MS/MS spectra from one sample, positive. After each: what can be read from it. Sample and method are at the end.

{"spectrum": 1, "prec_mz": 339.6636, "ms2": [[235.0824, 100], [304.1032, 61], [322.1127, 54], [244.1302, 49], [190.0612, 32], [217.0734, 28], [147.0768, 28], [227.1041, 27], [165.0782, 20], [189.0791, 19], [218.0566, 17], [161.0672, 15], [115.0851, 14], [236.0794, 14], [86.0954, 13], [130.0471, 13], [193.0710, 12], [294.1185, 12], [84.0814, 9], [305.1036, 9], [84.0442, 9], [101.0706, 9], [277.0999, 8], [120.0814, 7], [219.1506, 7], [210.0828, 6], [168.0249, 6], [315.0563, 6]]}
Low-mass fragments fit 115.0851 C5H11N2O+, 101.0706 C4H9N2O+, 86.0954 C5H12N+, 84.0814 C5H10N+. RT = 1.5 min

{"spectrum": 2, "prec_mz": 318.1645, "ms2": [[286.1651, 100], [244.1662, 62, "C11H22N3O3+ (loss of C2H2O3)"], [300.1707, 46], [199.1167, 45], [84.0796, 41, "C5H10N+"], [136.0750, 29, "C8H10NO+ (loss of C5H14N2O5)"], [130.0851, 24, "C6H12NO2+ (loss of C7H12N2O4)"], [255.1132, 23], [129.1005, 22, "C6H13N2O+ (loss of C7H11NO5)"], [147.1129, 20, "C6H15N2O2+ (loss of C7H9NO4)"], [181.0947, 18], [153.1010, 15, "C8H13N2O+ (loss of C5H11NO5)"], [227.1183, 14], [120.0808, 14, "C8H10N+ (loss of C5H14N2O6)"], [125.0712, 13, "C6H9N2O+ (loss of C7H15NO5)"], [245.0973, 13], [301.1686, 13], [292.1638, 13], [130.0630, 12], [217.1339, 12], [85.0856, 12], [226.1547, 11, "C11H20N3O2+ (loss of C2H4O4)"], [91.0550, 10, "C7H7+"], [244.1230, 9], [245.1315, 9], [277.1625, 7], [318.1662, 7, "C13H24N3O6+ (precursor)"], [118.0638, 7, "C8H8N+"]]}
Ion formula probably C13H24N3O6+. This spectrum alone may not be enough to confirm it. (p = 0.69). RT = 1.8 min.
Ranked candidates for C13H23N3O6 [M+H]+: Leu-Asp-Ala, CC(C)CC(N)C(=O)NC(CC(=O)O)C(=O)NC(C)C(=O)O: 0.09 | Ile-Asp-Ala, CCC(C)C(N)C(=O)NC(CC(=O)O)C(=O)NC(C)C(=O)O: 0.05 | something else: 0.86

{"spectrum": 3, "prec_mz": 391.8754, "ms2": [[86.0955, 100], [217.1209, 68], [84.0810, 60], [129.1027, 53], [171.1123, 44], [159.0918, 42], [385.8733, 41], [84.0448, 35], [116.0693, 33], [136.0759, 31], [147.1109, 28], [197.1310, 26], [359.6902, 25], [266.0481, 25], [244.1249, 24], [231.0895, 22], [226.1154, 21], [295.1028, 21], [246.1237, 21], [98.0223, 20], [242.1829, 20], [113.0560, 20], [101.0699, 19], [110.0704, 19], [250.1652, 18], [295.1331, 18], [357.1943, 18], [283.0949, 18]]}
Low-mass fragments fit 147.1109 C6H15N2O2+, 116.0693 C5H10NO2+, 101.0699 C4H9N2O+, 86.0955 C5H12N+, 84.0810 C5H10N+, 84.0448 C4H6NO+. Often a marker: 86.0955 (leucine or isoleucine immonium), 84.0810 (lysine or pipecolate immonium), 84.0448 (glutamate or glutamine fragment); isomers are possible. RT = 1.7 min

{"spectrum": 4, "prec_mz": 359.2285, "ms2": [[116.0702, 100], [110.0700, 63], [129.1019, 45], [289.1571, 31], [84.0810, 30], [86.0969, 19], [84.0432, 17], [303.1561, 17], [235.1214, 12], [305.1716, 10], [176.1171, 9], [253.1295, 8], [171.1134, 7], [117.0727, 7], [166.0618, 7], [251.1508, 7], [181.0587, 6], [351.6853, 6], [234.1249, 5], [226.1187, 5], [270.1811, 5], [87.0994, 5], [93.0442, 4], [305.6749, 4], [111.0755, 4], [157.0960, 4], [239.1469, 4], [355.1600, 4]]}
Low-mass fragments fit 116.0702 C5H10NO2+, 86.0969 C5H12N+, 84.0810 C5H10N+. Often a marker: 86.0969 (leucine or isoleucine immonium), 84.0810 (lysine or pipecolate immonium); isomers are possible. RT = 1.8 min

{"spectrum": 5, "prec_mz": 659.3350, "ms2": [[659.3310, 100, "C27H47N8O11+ (precursor)"], [390.1594, 19], [276.1237, 17], [258.1080, 13], [132.0783, 11], [384.2273, 11], [209.0482, 11], [495.2571, 10], [512.2712, 10], [171.1126, 9, "C8H15N2O2+"], [243.1061, 8], [226.0808, 6], [338.0956, 6], [129.0682, 6, "C10H9+"], [213.1201, 6], [385.2339, 6], [513.2846, 6], [241.0745, 6, "C17H9N2+"], [264.1018, 6], [391.1666, 6], [296.0837, 5], [98.0268, 5], [355.1242, 5], [400.1775, 5], [642.2570, 5], [240.1360, 5], [228.0182, 5], [129.1026, 5, "C6H13N2O+"]]}
Ion formula probably C27H47N8O11+. This spectrum alone may not be enough to confirm it. (p = 0.63). RT = 1.8 min

{"spectrum": 6, "prec_mz": 457.2436, "ms2": [[261.1230, 100, "C14H17N2O3+ (loss of C10H16N2O2)"], [197.1279, 48, "C10H17N2O2+"], [360.6872, 30], [262.1263, 15], [361.1880, 12], [136.0740, 11], [154.0726, 5], [198.1303, 5], [155.0804, 5, "C7H11N2O2+"], [203.1026, 4], [86.0958, 4], [107.0488, 4], [129.1032, 3], [116.0685, 2], [84.0802, 2], [110.0714, 2], [169.1360, 2], [361.6900, 2], [233.1272, 2], [147.0445, 1], [84.0434, 1], [327.1198, 1], [356.1819, 1]]}
Tentatively Mabetailiamide, CC(C)C1NC(=O)C2CCCN2C(=O)C(Cc2ccc(O)cc2)NC(=O)C2CCCN2C1=O or a related isomer (C24H32N4O5, [M+H]+). Class: Carboxylic acids and derivatives. (p = 0.55). RT = 1.6 min.
Ranked candidates for C24H32N4O5 [M+H]+: Mabetailiamide, CC(C)C1NC(=O)C2CCCN2C(=O)C(Cc2ccc(O)cc2)NC(=O)C2CCCN2C1=O: 0.55 | something else: 0.45

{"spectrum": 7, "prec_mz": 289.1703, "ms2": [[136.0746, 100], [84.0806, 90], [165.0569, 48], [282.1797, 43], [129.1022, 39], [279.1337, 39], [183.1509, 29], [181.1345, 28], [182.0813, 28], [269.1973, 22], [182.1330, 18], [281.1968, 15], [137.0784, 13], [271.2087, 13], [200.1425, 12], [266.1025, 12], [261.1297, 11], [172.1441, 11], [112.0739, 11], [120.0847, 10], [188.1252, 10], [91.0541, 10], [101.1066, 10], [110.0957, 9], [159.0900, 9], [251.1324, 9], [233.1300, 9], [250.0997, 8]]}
Low-mass fragments fit 101.1066 C5H13N2+, 84.0806 C5H10N+. Often a marker: 84.0806 (lysine or pipecolate immonium); isomers are possible. RT = 1.6 min

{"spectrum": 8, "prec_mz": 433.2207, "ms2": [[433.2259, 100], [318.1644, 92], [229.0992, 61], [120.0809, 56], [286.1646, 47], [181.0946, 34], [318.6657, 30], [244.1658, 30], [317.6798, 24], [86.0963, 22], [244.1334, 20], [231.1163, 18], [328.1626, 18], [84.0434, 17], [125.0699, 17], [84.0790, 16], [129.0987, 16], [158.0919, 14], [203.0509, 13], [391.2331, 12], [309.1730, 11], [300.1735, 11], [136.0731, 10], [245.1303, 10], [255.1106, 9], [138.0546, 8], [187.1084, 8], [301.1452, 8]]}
Low-mass fragments fit 120.0809 C8H10N+, 86.0963 C5H12N+, 84.0790 C5H10N+. Often a marker: 120.0809 (phenylalanine immonium), 86.0963 (leucine or isoleucine immonium), 84.0790 (lysine or pipecolate immonium); isomers are possible. RT = 2.0 min

{"spectrum": 9, "prec_mz": 456.3183, "ms2": [[456.3172, 100, "C22H42N5O5+ (precursor)"], [341.2538, 66, "C17H33N4O3+ (loss of C5H9NO2)"], [129.1017, 57, "C6H13N2O+"], [84.0799, 56, "C5H10N+"], [116.0700, 36, "C5H10NO2+"], [361.1909, 35], [313.2611, 28], [229.1506, 27], [360.6900, 26], [197.1670, 22], [86.0962, 21, "C5H12N+"], [183.1555, 17], [101.1073, 17, "C5H13N2+"], [453.2399, 13], [211.1418, 12], [214.1928, 11], [130.1061, 11], [223.1591, 11], [454.2395, 10], [324.2260, 9], [342.2571, 9], [234.1046, 9], [386.1625, 8], [438.1939, 8], [230.1551, 8], [274.0945, 8], [280.1297, 8], [314.2682, 8, "C18H36NO3+ (loss of C4H6N4O2)"]]}
Ion formula probably C22H42N5O5+. (p = 0.57). RT = 1.8 min

{"spectrum": 10, "prec_mz": 415.2519, "ms2": [[316.1866, 100, "C14H26N3O5+ (loss of C5H9NO)"], [415.2550, 55, "C19H35N4O6+ (precursor)"], [219.1095, 45, "C7H15N4O4+ (loss of C12H20O2)"], [211.1440, 29, "C11H19N2O2+"], [86.0966, 28, "C5H12N+"], [310.2148, 27, "C16H28N3O3+ (loss of C3H7NO3)"], [197.1259, 26], [183.1493, 23, "C10H19N2O+"], [169.1346, 16, "C9H17N2O+"], [237.1202, 15], [317.1900, 14], [214.1584, 9, "C15H20N+"], [84.0423, 9], [131.0724, 8], [129.1049, 7], [244.1632, 7, "C11H22N3O3+ (loss of C8H13NO3)"], [184.1507, 5], [228.1347, 5, "C10H18N3O3+ (loss of C9H17NO3)"], [205.1136, 5], [244.1334, 5], [298.1698, 5], [310.1750, 5, "C15H24N3O4+ (loss of C4H11NO2)"], [136.9977, 5], [321.7079, 5], [119.0422, 5], [186.1091, 5], [391.0892, 5], [107.0491, 5, "C7H7O+"]]}
Ion formula probably C19H35N4O6+. A better scan would help confirm this. (p = 0.51). RT = 1.7 min

{"spectrum": 11, "prec_mz": 229.1004, "ms2": [[181.0968, 100, "C9H13N2O2+ (loss of CH4S)"], [229.1000, 42, "C10H17N2O2S+ (precursor)"], [125.0708, 28, "C6H9N2O+ (loss of C4H8OS)"], [153.1033, 10, "C8H13N2O+ (loss of C2H4OS)"], [182.0998, 7], [153.0671, 3], [104.0509, 2], [84.0441, 2], [126.0722, 1]]}
Tentatively cyclo(methionylpropyl), CSCCC1NC(=O)C2CCCN2C1=O or a related isomer (C10H16N2O2S, [M+H]+). (p = 0.60). RT = 1.9 min.
Ranked candidates for C10H16N2O2S [M+H]+: cyclo(methionylpropyl), CSCCC1NC(=O)C2CCCN2C1=O: 0.60 | something else: 0.40

{"spectrum": 12, "prec_mz": 449.2052, "ms2": [[247.1113, 100, "C10H19N2O3S+"], [116.0696, 94, "C5H10NO2+"], [104.0521, 93, "C4H10NS+"], [185.0916, 89, "C8H13N2O3+"], [316.1329, 85, "C13H22N3O4S+ (loss of C5H11NO3)"], [203.1022, 77, "C8H15N2O4+"], [130.0850, 52, "C6H12NO2+"], [175.1059, 28, "C7H15N2O3+"], [449.2022, 21, "C18H33N4O7S+ (precursor)"], [248.1125, 18], [431.1914, 17, "C18H31N4O6S+ (loss of H2O)"], [334.1500, 15], [86.0954, 15, "C5H12N+"], [288.1432, 14], [317.1320, 13], [157.0961, 13, "C7H13N2O2+"], [249.1094, 13], [98.0606, 12, "C5H8NO+"], [112.0756, 12, "C6H10NO+"], [360.6903, 12], [335.1525, 11], [244.1208, 11], [173.0895, 10], [246.1398, 10], [272.1087, 9, "C16H18NOS+ (loss of C2H15N3O6)"], [233.0928, 9], [141.0672, 8, "C6H9N2O2+"], [439.7454, 8]]}
[M+H]+ of C18H32N4O7S; probably CSCCC(NC(=O)C(NC(=O)C(N)C(C)O)C(C)O)C(=O)N1CCCC1C(=O)O or a near isomer. Class: Carboxylic acids and derivatives. (p = 0.77). RT = 1.7 min.
Ranked candidates for C18H32N4O7S [M+H]+: CSCCC(NC(=O)C(NC(=O)C(N)C(C)O)C(C)O)C(=O)N1CCCC1C(=O)O: 0.77 | something else: 0.23

{"spectrum": 13, "prec_mz": 720.3670, "ms2": [[720.3630, 100, "C32H50N9O10+ (precursor)"], [235.1176, 19], [156.0747, 17], [129.0993, 16], [605.3107, 14], [110.0712, 10, "C5H8N3+"], [253.1297, 10], [447.2017, 8], [577.3140, 8], [244.1266, 8], [492.2167, 6], [84.0809, 6, "C5H10N+"], [337.1474, 5], [86.0940, 5], [355.1648, 5], [207.1587, 4], [251.1506, 4], [180.1149, 4], [448.2029, 4], [271.1031, 4], [235.1466, 4, "C18H19+"], [429.2321, 4], [181.0558, 4], [587.2194, 4], [588.3366, 4], [578.2980, 3], [176.1146, 3, "C5H14N5O2+"], [577.2527, 3, "C27H37N4O10+ (loss of C5H13N5)"]]}
C32H50N9O10+; most likely C32H49N9O10 as [M+H]+. No structure assigned. A better scan would help confirm this. (p = 0.76). RT = 1.7 min

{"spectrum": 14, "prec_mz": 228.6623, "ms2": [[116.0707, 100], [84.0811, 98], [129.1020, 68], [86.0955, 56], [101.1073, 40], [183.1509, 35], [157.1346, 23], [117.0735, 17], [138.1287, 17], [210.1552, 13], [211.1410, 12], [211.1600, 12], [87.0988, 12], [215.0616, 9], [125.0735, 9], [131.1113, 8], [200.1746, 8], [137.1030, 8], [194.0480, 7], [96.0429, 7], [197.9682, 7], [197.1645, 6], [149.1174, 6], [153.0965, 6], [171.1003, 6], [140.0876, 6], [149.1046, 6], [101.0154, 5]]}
Unknown. RT = 1.8 min

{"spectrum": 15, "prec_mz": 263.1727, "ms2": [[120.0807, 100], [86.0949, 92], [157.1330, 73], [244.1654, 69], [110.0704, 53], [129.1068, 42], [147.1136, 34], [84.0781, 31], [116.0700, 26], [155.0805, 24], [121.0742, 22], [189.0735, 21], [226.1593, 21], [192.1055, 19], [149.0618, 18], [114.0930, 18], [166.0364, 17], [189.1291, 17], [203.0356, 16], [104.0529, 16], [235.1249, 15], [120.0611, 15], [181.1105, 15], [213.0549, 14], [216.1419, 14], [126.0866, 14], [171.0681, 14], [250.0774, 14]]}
Ion formula probably C15H23N2O2+. A better scan would help confirm this. Much of the strong signal is not assigned to this ion. RT = 1.9 min

{"spectrum": 16, "prec_mz": 389.2386, "ms2": [[197.1282, 100, "C10H17N2O2+ (loss of C7H16N2O4)"], [270.1792, 25, "C13H24N3O3+ (loss of C4H9NO3)"], [86.0946, 18, "C5H12N+"], [219.1328, 17, "C9H19N2O4+ (loss of C8H14N2O2)"], [169.1345, 17, "C9H17N2O+"], [171.1116, 12, "C8H15N2O2+"], [129.1020, 11, "C6H13N2O+"], [124.1120, 10, "C8H14N+"], [229.1558, 10], [276.1524, 10, "C11H22N3O5+ (loss of C6H11NO)"], [154.0714, 7, "C4H12NO5+"], [389.2408, 6, "C17H33N4O6+ (precursor)"], [157.0947, 6], [120.0655, 5, "C4H10NO3+"], [271.1850, 4], [225.1619, 4], [195.1470, 4], [258.1417, 4], [371.2255, 4], [84.0812, 4], [242.1967, 3], [199.1078, 3], [118.0886, 3], [87.0995, 3], [336.1020, 3], [141.1350, 3], [172.1185, 3], [189.1212, 2]]}
Ion formula probably C17H33N4O6+. (p = 0.57). RT = 1.7 min.
Ranked candidates for C17H32N4O6 [M+H]+: CC(C)CC(N)C(=O)NCC(=O)NC(C(=O)NC(C(=O)O)C(C)O)C(C)C (in silico): 0.06 | CC(N)C(=O)NC(C(=O)NC(C(=O)NC(C(=O)O)C(C)O)C(C)C)C(C)C: 0.04 | CCC(C)C(N)C(=O)NCC(=O)NC(C(=O)NC(C(=O)O)C(C)O)C(C)C (in silico): 0.03 | something else: 0.87

{"spectrum": 17, "prec_mz": 122.0959, "ms2": [[105.0694, 100, "C8H9+ (loss of NH3)"], [122.0956, 16, "C8H12N+ (precursor)"], [105.0448, 12], [106.0713, 7], [107.0205, 5], [103.0548, 4], [88.0231, 3]]}
Composition C8H12N+; not identified further. Class: Benzene and substituted derivatives. A better scan would help confirm this. (p = 0.98). RT = 1.9 min

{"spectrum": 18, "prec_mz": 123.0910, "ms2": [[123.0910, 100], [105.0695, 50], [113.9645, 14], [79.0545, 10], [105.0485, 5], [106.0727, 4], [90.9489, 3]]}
C7H11N2+; most likely C7H10N2 as [M+H]+. No structure assigned. RT = 1.8 min

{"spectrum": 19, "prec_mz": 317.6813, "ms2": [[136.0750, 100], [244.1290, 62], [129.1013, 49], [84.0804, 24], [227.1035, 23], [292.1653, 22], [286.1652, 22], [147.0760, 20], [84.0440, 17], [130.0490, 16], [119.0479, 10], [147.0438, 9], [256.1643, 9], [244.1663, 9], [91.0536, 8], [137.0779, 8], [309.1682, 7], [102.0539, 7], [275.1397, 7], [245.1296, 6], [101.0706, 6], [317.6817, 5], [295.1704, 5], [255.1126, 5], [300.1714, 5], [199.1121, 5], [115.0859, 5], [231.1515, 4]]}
Low-mass fragments fit 102.0539 C4H8NO2+, 101.0706 C4H9N2O+, 84.0804 C5H10N+. Often a marker: 84.0804 (lysine or pipecolate immonium); isomers are possible. RT = 1.9 min

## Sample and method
Species: Escherichia coli
Mass spectrometer: maXis 4G
Study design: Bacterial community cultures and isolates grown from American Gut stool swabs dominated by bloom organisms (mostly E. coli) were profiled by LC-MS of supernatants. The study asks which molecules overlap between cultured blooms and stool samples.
Medium: tryptic soy broth
Material: culture supernatant
Extract: solid-phase extraction, methanol eluate
Project: AMG Bloom Attack
